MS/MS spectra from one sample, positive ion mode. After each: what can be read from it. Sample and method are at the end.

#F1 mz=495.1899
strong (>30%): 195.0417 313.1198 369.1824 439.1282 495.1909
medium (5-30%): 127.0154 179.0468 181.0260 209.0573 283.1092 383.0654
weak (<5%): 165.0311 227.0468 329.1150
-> Mass differences fit C4H8 to 439.1282. Candidate ion formulas, none certain: C21H37O9P2+ (100% of fragment height). The first would be C21H36O9P2 as [M+H]+. If C21H37O9P2+: fragments: 439.1282 C17H29O9P2+, 383.0654 C13H21O9P2+, 369.1824 C19H30O5P+, 329.1150 C15H22O6P+, 313.1198 C15H22O5P+, 283.1092 C14H20O4P+, 227.0468 C10H12O4P+, 209.0573 C7H14O5P+, 195.0417 C6H12O5P+, 181.0260 C5H10O5P+, 179.0468 C6H12O4P+, 127.0154 C2H8O4P+. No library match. Eluted at 260 s.

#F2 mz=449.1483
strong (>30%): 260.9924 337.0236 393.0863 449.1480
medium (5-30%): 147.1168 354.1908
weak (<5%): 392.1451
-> Mass differences fit C4H8 to 393.0863. Fragments with one fitting formula: 147.1168 C11H15+. No formula scored well. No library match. Eluted at 278 s.

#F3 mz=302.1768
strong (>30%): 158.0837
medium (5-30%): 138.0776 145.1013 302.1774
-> Likely formula C16H20FN5 ([M+H]+, ion C16H21FN5+). (p = 0.71). Eluted at 258 s.
Peak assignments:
  m/z 138.0776 C5H8N5+
  m/z 145.1013 C11H13+
  m/z 158.0837 C5H9FN5+
  m/z 302.1774 C16H21FN5+ precursor
Structure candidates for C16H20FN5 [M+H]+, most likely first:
  31% Indaziflam, Cc1ccc2c(c1)C(Nc1nc(N)nc(C(C)F)n1)C(C)C2
  69% not listed

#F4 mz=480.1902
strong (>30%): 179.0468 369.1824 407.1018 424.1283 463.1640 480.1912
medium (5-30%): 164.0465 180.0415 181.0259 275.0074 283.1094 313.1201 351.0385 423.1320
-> Mass differences fit NH3 to 463.1640, C4H8 to 424.1283. No formula scored well. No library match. Eluted at 263 s.

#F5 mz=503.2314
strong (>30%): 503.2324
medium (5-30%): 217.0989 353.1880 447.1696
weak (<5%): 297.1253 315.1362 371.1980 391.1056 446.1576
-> Mass differences fit C4H8 to 447.1696. Candidate ion formulas, none certain: C24H41O7P2+ (96% of fragment height). The first would be C24H40O7P2 as [M+H]+. If C24H41O7P2+: peaks explained: 447.1696 C20H33O7P2+, 353.1880 C19H30O4P+, 217.0989 C10H18O3P+. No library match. Eluted at 327 s.

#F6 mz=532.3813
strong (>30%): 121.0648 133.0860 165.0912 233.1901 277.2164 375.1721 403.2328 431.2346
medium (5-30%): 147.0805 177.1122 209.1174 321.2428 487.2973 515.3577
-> Likely CC(C)(C)CC(C)(C)c1ccc(OCCOCCOCCOCCOCCOCCOCCO)cc1 (C28H50O8, [M+NH4]+). (p = 0.73). Eluted at 357 s.
Peak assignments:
  m/z 121.0648 C8H9O+
  m/z 147.0805 C10H11O+
  m/z 165.0912 C10H13O2+
  m/z 209.1174 C12H17O3+
  m/z 233.1901 C16H25O+
  m/z 277.2164 C18H29O2+
  m/z 403.2328 C20H35O8+
  m/z 515.3577 C28H51O8+ loss of NH3
Structure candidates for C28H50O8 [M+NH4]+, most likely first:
  73% CC(C)(C)CC(C)(C)c1ccc(OCCOCCOCCOCCOCCOCCOCCO)cc1
  27% not listed

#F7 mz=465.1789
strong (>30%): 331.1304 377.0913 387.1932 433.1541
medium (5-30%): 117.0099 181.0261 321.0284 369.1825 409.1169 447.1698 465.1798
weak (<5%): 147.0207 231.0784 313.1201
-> Mass differences fit CH4O to 433.1541, C4H8 to 409.1169. Candidate ion formulas, none certain: C20H35O8P2+ (98% of fragment height). The first would be C20H34O8P2 as [M+H]+. If C20H35O8P2+: assigned ions: 447.1698 C20H33O7P2+, 433.1541 C19H31O7P2+, 409.1169 C16H27O8P2+, 377.0913 C15H23O7P2+, 369.1825 C19H30O5P+, 321.0284 C11H15O7P2+, 313.1201 C15H22O5P+, 181.0261 C5H10O5P+. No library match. Eluted at 255 s.

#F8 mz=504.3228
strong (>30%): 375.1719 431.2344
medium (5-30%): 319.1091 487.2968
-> Best ion formula, uncertain: C29H47NO4P+. (p = 0.59). Eluted at 343 s.
Peak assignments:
  m/z 319.1091 C17H20O4P+
  m/z 375.1719 C21H28O4P+
  m/z 431.2344 C25H36O4P+ loss of C4H11N
  m/z 487.2968 C29H44O4P+ loss of NH3
Structure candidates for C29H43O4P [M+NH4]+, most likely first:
  47% CC(C)(C)c1cc2c(c(C(C)(C)C)c1)OP(=O)(O)Oc1c(cc(C(C)(C)C)cc1C(C)(C)C)C2
  53% not listed

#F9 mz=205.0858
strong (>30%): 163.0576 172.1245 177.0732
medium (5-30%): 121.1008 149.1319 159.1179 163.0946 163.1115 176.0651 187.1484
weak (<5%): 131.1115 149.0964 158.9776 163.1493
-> Best ion formula, uncertain: C12H13O3+. A better scan would help confirm this. Eluted at 234 s.

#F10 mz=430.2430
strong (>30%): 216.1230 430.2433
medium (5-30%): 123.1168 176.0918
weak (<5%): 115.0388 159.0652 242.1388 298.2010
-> Likely COC(=O)CCC(=O)OCCN1C(C)(C)CC(OC(=O)CCC(=O)OC)CC1(C)C (C21H35NO8, [M+H]+). Likely class: Carboxylic acids and derivatives. (p = 0.76). Eluted at 235 s.
Peak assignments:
  m/z 123.1168 C9H15+
  m/z 159.0652 C7H11O4+
  m/z 176.0918 C7H14NO4+
  m/z 216.1230 C10H18NO4+
  m/z 242.1388 C12H20NO4+
  m/z 430.2433 C21H36NO8+ precursor
Structure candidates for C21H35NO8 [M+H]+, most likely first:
  76% COC(=O)CCC(=O)OCCN1C(C)(C)CC(OC(=O)CCC(=O)OC)CC1(C)C
  24% not listed

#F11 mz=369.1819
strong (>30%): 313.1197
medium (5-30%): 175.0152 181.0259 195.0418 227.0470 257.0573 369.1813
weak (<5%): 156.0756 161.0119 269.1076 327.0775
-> Mass differences fit C4H8 to 313.1197. Candidate ion formulas, none certain: C19H30O5P+ (67% of fragment height); C24H26NaO2+ (65% of fragment height). The first would be C19H29O5P as [M+H]+. If C19H30O5P+: main product ions: 313.1197 C15H22O5P+, 257.0573 C11H14O5P+, 227.0470 C10H12O4P+, 195.0418 C6H12O5P+, 181.0259 C5H10O5P+, 175.0152 C6H8O4P+. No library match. Eluted at 302 s.

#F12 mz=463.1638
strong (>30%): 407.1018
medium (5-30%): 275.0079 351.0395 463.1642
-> Mass differences fit C4H8 to 407.1018. Candidate ion formulas, none certain: C29H23N2O4+ (94% of fragment height). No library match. Eluted at 260 s.

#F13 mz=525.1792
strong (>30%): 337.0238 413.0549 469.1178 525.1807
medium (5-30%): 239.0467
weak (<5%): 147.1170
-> Best ion formula, uncertain: C25H35O8P2+. (p = 0.67). Eluted at 314 s.
Peak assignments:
  m/z 147.1170 C11H15+
  m/z 239.0467 C11H12O4P+
  m/z 337.0238 C11H15O8P2+
  m/z 413.0549 C17H19O8P2+
  m/z 469.1178 C21H27O8P2+ loss of C4H8
  m/z 525.1807 C25H35O8P2+ precursor
Structure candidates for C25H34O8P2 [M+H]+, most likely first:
  13% CC(C)(C)c1ccc(OP2(=O)OCC3(COP(=O)(Oc4ccccc4)OC3)CO2)c(C(C)(C)C)c1 (in silico)
  87% not listed

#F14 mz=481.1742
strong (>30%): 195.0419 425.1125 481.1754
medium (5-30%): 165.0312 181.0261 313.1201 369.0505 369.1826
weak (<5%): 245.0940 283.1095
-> Mass differences fit C4H8 to 425.1125. Candidate ion formulas, none certain: C20H35O9P2+ (100% of fragment height); C25H31NaO6P+ (100% of fragment height). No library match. Eluted at 312 s.

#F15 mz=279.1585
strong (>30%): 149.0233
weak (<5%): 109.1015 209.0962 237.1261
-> Tentatively Dibutyl phthalate, CCCCOC(=O)c1ccccc1C(=O)OCCCC or a related isomer (C16H22O4, [M+H]+). (p = 0.52). Eluted at 269 s.
Peak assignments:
  m/z 149.0233 C8H5O3+
Structure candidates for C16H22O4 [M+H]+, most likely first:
  52% Dibutyl phthalate, CCCCOC(=O)c1ccccc1C(=O)OCCCC
  7% Diisobutyl phthalate, CC(C)COC(=O)c1ccccc1C(=O)OCC(C)C
  5% MEHP, CCCCC(CC)COC(=O)c1ccccc1C(=O)O
  36% not listed

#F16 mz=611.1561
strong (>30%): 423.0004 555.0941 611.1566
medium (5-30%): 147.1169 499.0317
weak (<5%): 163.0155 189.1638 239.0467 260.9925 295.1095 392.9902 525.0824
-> Mass differences fit C4H8 to 555.0941. Fragments with one fitting formula: 147.1169 C11H15+. No formula scored well. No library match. Eluted at 247 s.

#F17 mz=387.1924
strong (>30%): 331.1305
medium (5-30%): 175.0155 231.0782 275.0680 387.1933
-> Mass differences fit C4H8 to 331.1305. Candidate ion formulas, none certain: C19H32O6P+ (100% of fragment height); C24H28NaO3+ (100% of fragment height). If C19H32O6P+: fragment formulas: 331.1305 C15H24O6P+, 275.0680 C11H16O6P+, 231.0782 C10H16O4P+, 175.0155 C6H8O4P+. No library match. Eluted at 256 s.

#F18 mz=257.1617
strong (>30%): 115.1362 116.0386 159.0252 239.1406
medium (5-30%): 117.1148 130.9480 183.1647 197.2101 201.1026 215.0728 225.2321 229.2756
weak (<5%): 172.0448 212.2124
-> Best ion formula, uncertain: C14H22N2NaO+. This ion alone may not settle the call. Much of the strong signal is not assigned to this ion. Eluted at 254 s.

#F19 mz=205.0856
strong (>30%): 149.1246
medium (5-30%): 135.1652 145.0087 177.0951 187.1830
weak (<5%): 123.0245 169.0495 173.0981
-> Best ion formula, uncertain: C12H13O3+. A better scan would help confirm this. Much of the strong signal is not assigned to this ion. Eluted at 285 s.

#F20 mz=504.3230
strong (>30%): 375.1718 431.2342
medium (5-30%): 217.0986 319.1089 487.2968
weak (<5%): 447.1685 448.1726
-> Best ion formula, uncertain: C29H47NO4P+. (p = 0.59). Eluted at 311 s.
Peak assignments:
  m/z 217.0986 C10H18O3P+
  m/z 319.1089 C17H20O4P+
  m/z 375.1718 C21H28O4P+
  m/z 431.2342 C25H36O4P+ loss of C4H11N
  m/z 487.2968 C29H44O4P+ loss of NH3
Structure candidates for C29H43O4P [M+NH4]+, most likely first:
  47% CC(C)(C)c1cc2c(c(C(C)(C)C)c1)OP(=O)(O)Oc1c(cc(C(C)(C)C)cc1C(C)(C)C)C2
  53% not listed

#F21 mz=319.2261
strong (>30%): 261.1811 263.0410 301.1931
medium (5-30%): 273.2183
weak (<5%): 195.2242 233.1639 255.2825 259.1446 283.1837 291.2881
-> Composition C20H31O3+; not identified further. A better scan would help confirm this. Much of the strong signal is not assigned to this ion. Eluted at 318 s.

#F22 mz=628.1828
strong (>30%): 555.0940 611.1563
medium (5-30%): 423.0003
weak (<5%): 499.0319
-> Mass differences fit NH3 to 611.1563. Candidate ion formulas, none certain: C22H34N3O18+ (100% of fragment height); C25H35NNaO16+ (100% of fragment height); C20H39NO19P+ (100% of fragment height). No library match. Eluted at 245 s.

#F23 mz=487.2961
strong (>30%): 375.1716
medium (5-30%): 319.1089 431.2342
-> [M+H]+ of C29H43O4P; best candidate, uncertain: CC(C)(C)c1cc2c(c(C(C)(C)C)c1)OP(=O)(O)Oc1c(cc(C(C)(C)C)cc1C(C)(C)C)C2. Likely class: Organic phosphoric acids and derivatives. (p = 0.54). Eluted at 326 s.
Peak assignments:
  m/z 319.1089 C17H20O4P+
  m/z 375.1716 C21H28O4P+
  m/z 431.2342 C25H36O4P+ loss of C4H8
Structure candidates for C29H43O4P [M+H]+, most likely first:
  54% CC(C)(C)c1cc2c(c(C(C)(C)C)c1)OP(=O)(O)Oc1c(cc(C(C)(C)C)cc1C(C)(C)C)C2
  4% CC(C)(C)c1ccc2c(C(C)(C)C)c1Cc1c(C(C)(C)C)ccc(c1C(C)(C)C)OP(=O)(O)O2
  4% COP1(=O)Oc2c(cc(C(C)(C)C)cc2C(C)(C)C)-c2cc(C(C)(C)C)cc(C(C)(C)C)c2O1
  4% CC(C)(C)c1cc2c(c(C(C)(C)C)c1)Cc1c(cc(C(C)(C)C)cc1C(C)(C)C)OP(=O)(O)O2
  34% not listed

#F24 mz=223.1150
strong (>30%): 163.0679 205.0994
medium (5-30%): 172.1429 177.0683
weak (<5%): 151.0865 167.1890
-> Composition C13H19OS+; not identified further. A better scan would help confirm this. Much of the strong signal is not assigned to this ion. Eluted at 237 s.

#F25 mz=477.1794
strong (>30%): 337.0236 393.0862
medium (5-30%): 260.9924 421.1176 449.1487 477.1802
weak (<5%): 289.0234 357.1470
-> Mass differences fit C2H4 to 449.1487, C4H8 to 421.1176. Candidate ion formulas, none certain: C21H35O8P2+ (100% of fragment height); C22H29N4O6S+ (100% of fragment height). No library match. Eluted at 284 s.

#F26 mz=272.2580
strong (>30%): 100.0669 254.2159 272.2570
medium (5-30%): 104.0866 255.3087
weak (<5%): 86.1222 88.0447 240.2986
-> Composition C16H34NO2+; not identified further. Much of the strong signal is not assigned to this ion. Eluted at 330 s.

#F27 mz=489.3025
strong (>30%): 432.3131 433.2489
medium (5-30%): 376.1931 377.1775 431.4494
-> Likely formula C29H43O4P ([M+H]+, ion C29H44O4P+). The selected precursor is its M+2 isotope peak. (p = 0.81). Eluted at 346 s.

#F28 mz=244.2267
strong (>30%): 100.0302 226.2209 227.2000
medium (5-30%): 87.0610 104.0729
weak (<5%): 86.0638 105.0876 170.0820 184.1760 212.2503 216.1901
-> Composition C14H30NO2+; not identified further. Eluted at 242 s.

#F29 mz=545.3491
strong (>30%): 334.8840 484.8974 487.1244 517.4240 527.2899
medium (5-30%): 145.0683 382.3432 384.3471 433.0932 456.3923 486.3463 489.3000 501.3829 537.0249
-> Best ion formula, uncertain: C31H50N2O4P+. This ion alone may not settle the call. Much of the strong signal is not assigned to this ion. Eluted at 334 s.

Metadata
Instrument: LTQ Velos ETD
Method: lipidomics LC-MS/MS positive mode
Run type: pooled QC
Data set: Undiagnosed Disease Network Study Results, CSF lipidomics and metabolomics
